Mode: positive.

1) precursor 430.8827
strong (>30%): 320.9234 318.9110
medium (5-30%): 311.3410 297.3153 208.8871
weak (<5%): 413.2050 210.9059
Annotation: Reads as inorganic or metal-containing ion. It comes off at 33.2 min.

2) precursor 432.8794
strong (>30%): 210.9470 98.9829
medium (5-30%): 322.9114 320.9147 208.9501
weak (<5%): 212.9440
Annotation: Reads as inorganic or metal-containing ion. It comes off at 32.2 min.

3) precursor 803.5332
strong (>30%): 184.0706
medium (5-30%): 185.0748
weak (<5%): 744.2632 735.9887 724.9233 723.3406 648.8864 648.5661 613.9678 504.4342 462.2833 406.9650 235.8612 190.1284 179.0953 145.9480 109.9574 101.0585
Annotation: Ion formula probably C45H76N2O8P+. It comes off at 32.9 min.

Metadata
Source: Homo sapiens
MS platform: LTQ Orbitrap Velos
Preparation in this study: MPLEx chloroform/methanol extraction of cell monolayers; lipid (organic) phase analysed by LC-MS/MS on an LTQ Orbitrap Velos, positive mode, C18 (HSST3) column.
Time: 0 h
Method: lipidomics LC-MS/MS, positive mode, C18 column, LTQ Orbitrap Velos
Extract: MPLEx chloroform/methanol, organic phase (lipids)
Material: cultured lung cells, lipid extract
Strain: Calu-3
Treatment: pandemic H1N1 influenza virus (Cal04)
Project: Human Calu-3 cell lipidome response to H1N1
